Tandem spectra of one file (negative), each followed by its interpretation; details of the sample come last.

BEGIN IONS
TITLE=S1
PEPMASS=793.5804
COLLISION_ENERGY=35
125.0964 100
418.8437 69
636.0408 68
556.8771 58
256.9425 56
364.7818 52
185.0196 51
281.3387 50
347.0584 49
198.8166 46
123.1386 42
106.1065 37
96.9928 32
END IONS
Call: Composition C46H81O10-; not identified further. A better scan would help confirm this. Some main peaks are unassigned, so the spectrum may be mixed. The spectrum may be mixed. RT 4.2 min.

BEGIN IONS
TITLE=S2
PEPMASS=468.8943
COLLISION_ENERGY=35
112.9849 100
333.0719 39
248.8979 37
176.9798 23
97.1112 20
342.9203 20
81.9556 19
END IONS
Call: Likely inorganic or metal-containing ion. The spectrum may be mixed. RT 4.2 min.

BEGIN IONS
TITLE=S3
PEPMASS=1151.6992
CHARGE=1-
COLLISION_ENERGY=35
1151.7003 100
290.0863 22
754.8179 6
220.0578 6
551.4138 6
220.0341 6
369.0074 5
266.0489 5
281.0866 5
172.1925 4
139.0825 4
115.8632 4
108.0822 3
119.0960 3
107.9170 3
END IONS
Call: Best ion formula, uncertain: C57H103N2O21-. A better scan would help confirm this. RT 4.2 min.
Assigned peaks: 1151.7003: C57H103N2O21- (precursor) | 290.0863: C11H16NO8- | 281.0866: C10H17O9- | 266.0489: C8H12NO9- | 108.0822: C7H10N-
Ranked candidates for C57H104N2O21 [M-H]-: GM3 d18:1/16:0, CCCCCCCCCCCCCC=CC(O)C(COC1OC(CO)C(OC2OC(CO)C(O)C(OC3(C(=O)O)CC(O)C(NC(C)=O)C(C(O)C(O)CO)O3)C2O)C(O)C1O)NC(=O)CCCCCCCCCCCCCCC: 24% | GM3 d20:1/14:0, CCCCCCCCCCCCCCCC=CC(O)C(COC1OC(CO)C(OC2OC(CO)C(O)C(OC3(C(=O)O)CC(O)C(NC(C)=O)C(C(O)C(O)CO)O3)C2O)C(O)C1O)NC(=O)CCCCCCCCCCCCC: 5% | GM3 d20:0/14:1, CCCCC=CCCCCCCCC(=O)NC(COC1OC(CO)C(OC2OC(CO)C(O)C(OC3(C(=O)O)CC(O)C(NC(C)=O)C(C(O)C(O)CO)O3)C2O)C(O)C1O)C(O)CCCCCCCCCCCCCCCCC: 3% | something else: 68%

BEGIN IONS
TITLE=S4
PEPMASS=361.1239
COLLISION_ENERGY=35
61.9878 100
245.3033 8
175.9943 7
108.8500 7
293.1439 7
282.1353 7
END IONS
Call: Candidate ion formulas, none certain: C14H21N2O9- (65% of fragment height). RT 4.2 min.

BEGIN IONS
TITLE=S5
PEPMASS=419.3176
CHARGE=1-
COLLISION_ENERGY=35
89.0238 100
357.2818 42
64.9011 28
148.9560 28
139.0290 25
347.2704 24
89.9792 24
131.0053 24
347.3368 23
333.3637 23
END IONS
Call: Candidate ion formulas, none certain: C26H43O4- (38% of fragment height). RT 4.2 min.

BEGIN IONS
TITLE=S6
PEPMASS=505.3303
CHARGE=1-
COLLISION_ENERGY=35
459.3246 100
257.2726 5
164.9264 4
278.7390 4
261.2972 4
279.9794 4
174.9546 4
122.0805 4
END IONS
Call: Best ion formula, uncertain: C33H45O4-. A better scan would help confirm this. RT 4.2 min.
Assigned peaks: 459.3246: C32H43O2- (CH2O2 lost)

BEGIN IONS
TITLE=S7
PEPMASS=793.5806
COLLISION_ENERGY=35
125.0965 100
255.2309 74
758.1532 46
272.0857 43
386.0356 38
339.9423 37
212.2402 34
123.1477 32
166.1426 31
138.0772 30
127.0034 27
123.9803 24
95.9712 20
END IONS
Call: Likely formula C46H82O10 ([M-H]-, ion C46H81O10-). Likely class: Glycerolipids. A better scan would help confirm this. The spectrum may be mixed. RT 4.2 min.
Assigned peaks: 255.2309: C16H31O2- | 127.0034: C5H3O4- | 125.0965: C8H13O-

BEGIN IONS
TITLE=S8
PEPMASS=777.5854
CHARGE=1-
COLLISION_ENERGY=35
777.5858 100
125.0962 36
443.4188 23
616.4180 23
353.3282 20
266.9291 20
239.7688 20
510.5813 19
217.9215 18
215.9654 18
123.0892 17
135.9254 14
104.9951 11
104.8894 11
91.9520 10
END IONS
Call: Composition C46H81O9-; not identified further. A better scan would help confirm this. Some main peaks are unassigned, so the spectrum may be mixed. RT 4.2 min.

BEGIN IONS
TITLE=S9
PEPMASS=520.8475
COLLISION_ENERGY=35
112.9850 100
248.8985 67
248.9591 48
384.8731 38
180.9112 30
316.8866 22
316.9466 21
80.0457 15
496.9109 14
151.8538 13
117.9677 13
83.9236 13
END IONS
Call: Likely inorganic or metal-containing ion. The spectrum may be mixed. RT 4.2 min.

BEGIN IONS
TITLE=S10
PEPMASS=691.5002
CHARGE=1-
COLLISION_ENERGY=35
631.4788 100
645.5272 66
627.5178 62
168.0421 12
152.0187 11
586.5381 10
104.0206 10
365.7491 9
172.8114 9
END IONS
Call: [M+HCOO]- of SM 30:1;O2, C35H71N2O6P. The spectrum may be mixed. RT 4.3 min.

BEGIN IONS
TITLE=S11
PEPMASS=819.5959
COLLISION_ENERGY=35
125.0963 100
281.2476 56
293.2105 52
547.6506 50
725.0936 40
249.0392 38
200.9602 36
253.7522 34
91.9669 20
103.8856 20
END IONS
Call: Best ion formula, uncertain: C48H83O10-. RT 4.3 min.
Assigned peaks: 293.2105: C18H29O3- | 281.2476: C18H33O2- | 249.0392: C12H9O6- | 125.0963: C8H13O-

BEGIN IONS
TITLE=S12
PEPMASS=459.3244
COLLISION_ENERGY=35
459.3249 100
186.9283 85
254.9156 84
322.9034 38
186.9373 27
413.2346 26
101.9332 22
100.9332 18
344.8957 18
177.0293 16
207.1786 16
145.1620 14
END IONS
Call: Best ion formula, uncertain: C32H43O2-. This ion alone may not settle the call. Some main peaks are unassigned, so the spectrum may be mixed. The spectrum may be mixed. RT 4.3 min.

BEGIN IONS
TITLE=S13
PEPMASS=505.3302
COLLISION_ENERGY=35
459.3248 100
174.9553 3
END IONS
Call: Composition C33H45O4-; not identified further. A better scan would help confirm this. RT 4.3 min.
Assigned peaks: 459.3248: C32H43O2- (CH2O2 lost)

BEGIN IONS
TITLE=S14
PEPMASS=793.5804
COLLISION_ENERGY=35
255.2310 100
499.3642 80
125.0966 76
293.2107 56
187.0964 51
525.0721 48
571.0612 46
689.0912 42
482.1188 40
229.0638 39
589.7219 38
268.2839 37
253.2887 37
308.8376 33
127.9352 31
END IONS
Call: Likely formula C46H82O10 ([M-H]-, ion C46H81O10-). Likely class: Glycerolipids. A better scan would help confirm this. RT 4.3 min.
Assigned peaks: 499.3642: C28H51O7- | 293.2107: C18H29O3- | 255.2310: C16H31O2- | 253.2887: C18H37- | 229.0638: C17H9O- | 187.0964: C9H15O4- | 125.0966: C8H13O-

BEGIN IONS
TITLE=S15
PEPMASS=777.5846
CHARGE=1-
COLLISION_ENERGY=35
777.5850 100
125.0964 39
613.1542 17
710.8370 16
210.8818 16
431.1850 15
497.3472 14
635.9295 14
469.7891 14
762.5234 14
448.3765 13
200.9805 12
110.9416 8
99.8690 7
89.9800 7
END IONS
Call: Composition C46H81O9-; not identified further. A better scan would help confirm this. RT 4.3 min.

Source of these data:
Sample origin: Homo sapiens
Instrument: Obitrap ID-X Tribrid
Clinical group: deceased body donor
Time: 2-10 days (fresh, pre-placement)
Material: tibial bone
Method: HILIC, negative ESI, metabolomics
Decomposition stage: Fresh
Data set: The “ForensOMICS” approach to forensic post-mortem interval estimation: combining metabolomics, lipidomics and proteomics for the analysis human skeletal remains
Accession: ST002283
